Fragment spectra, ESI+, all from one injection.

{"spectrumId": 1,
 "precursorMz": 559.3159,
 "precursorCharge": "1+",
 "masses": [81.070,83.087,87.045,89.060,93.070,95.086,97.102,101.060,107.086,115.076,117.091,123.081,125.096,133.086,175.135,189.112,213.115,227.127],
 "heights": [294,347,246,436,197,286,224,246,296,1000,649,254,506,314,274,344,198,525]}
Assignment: Small ions: 123.081 C8H11O+, 117.091 C6H13O2+, 115.076 C6H11O2+, 107.086 C8H11+, 101.060 C5H9O2+, 97.102 C7H13+, 95.086 C7H11+, 93.070 C7H9+, 89.060 C4H9O2+, 87.045 C4H7O2+, 81.070 C6H9+. Often a marker: 89.060 (polyethylene glycol unit); isomers are possible. tR 271 s.

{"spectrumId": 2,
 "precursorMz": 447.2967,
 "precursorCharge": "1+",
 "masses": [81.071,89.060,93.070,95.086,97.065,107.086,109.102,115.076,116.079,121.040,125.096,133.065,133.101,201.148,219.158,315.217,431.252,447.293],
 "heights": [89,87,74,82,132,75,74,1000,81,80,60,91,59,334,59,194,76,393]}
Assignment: Candidate ion formulas, none certain: C23H43O8+ 0.12; C24H39N4O4+ 0.10. Small ions: 125.096 C8H13O+, 115.076 C6H11O2+, 109.102 C8H13+, 107.086 C8H11+, 97.065 C6H9O+, 95.086 C7H11+, 93.070 C7H9+, 89.060 C4H9O2+, 81.071 C6H9+. tR 271 s.

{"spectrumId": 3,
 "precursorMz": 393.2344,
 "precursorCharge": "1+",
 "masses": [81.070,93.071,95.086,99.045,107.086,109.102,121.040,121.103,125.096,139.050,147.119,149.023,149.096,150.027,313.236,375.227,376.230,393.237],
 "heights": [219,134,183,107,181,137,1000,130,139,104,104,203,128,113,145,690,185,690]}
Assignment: Small ions: 139.050 C6H7N2O2+, 109.102 C8H13+, 107.086 C8H11+, 99.045 C5H7O2+, 95.086 C7H11+, 81.070 C6H9+. tR 270 s.

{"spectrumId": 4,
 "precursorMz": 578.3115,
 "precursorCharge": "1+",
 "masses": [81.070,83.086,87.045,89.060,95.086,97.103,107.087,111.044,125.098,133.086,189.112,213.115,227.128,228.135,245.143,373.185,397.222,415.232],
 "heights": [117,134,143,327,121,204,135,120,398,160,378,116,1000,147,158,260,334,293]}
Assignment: Small ions: 111.044 C6H7O2+, 95.086 C7H11+, 89.060 C4H9O2+, 87.045 C4H7O2+, 83.086 C6H11+, 81.070 C6H9+. Often a marker: 89.060 (polyethylene glycol unit); isomers are possible. tR 270 s.

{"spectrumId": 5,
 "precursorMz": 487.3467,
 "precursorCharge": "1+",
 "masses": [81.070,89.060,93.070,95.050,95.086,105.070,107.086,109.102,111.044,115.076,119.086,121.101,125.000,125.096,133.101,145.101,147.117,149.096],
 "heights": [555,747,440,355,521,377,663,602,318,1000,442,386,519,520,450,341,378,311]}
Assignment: Small ions: 147.117 C11H15+, 145.101 C11H13+, 121.101 C9H13+, 119.086 C9H11+, 115.076 C6H11O2+, 111.044 C6H7O2+, 109.102 C8H13+, 107.086 C8H11+, 105.070 C8H9+, 95.086 C7H11+, 95.050 C6H7O+, 93.070 C7H9+, 89.060 C4H9O2+, 81.070 C6H9+. Often a marker: 89.060 (polyethylene glycol unit); isomers are possible. tR 272 s.

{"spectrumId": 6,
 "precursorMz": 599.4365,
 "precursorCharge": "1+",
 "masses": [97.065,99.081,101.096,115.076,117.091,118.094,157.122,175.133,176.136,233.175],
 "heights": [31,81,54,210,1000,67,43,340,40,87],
 "ion": ["","C6H11O+","C6H13O+","C6H11O2+","C6H13O2+","","C9H17O2+","C9H19O3+","","C12H25O4+"]}
Assignment: [M+H]+ of C30H62O11; best candidate, uncertain: PPG (10), CC(O)COC(C)COC(C)COC(C)COC(C)COC(C)COC(C)COC(C)COC(C)COC(C)CO. Likely class: Organooxygen compounds. tR 273 s.
Possible structures for C30H62O11 [M+H]+ (probability): 51% PPG (10), CC(O)COC(C)COC(C)COC(C)COC(C)COC(C)COC(C)COC(C)COC(C)COC(C)CO; 9% CC(O)COC(C)COC(C)COC(C)COC(C)COCC(C)OCC(C)OCC(C)OCC(C)OCC(C)O; 40% not listed

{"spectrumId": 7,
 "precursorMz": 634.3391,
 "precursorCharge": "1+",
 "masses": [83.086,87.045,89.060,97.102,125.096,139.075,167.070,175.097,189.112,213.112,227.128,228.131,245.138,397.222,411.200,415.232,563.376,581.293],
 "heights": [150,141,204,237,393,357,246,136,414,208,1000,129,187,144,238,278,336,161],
 "ion": ["C6H11+","C4H7O2+","C4H9O2+","C7H13+","C8H13O+","C8H11O2+","C9H11O3+","C8H15O4+","C9H17O4+","C11H17O4+","C12H19O4+","","C12H21O5+","C21H33O7+","C21H31O8+","C21H35O8+","",""]}
Assignment: Tentative composition C30H52NO13+. tR 270 s.

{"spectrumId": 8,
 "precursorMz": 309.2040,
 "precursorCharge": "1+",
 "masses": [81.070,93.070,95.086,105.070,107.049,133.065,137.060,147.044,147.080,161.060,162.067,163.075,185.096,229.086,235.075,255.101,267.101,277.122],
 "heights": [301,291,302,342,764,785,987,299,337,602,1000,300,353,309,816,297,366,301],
 "ion": ["C6H9+","C7H9+","C7H11+","C8H9+","C7H7O+","C9H9O+","C8H9O2+","C9H7O2+","C10H11O+","C10H9O2+","C10H10O2+•","C10H11O2+","","","","","",""]}
Assignment: Tentative composition C18H29O4+. tR 271 s.

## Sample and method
Organism: Homo sapiens
Instrument: Q Exactive
Preparation in this study: Swab extracts analysed by LC-MS/MS on a Q Exactive.
Study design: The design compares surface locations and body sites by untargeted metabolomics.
Run details: area: right; material: skin swab
Study: MS Human habitat Group 3
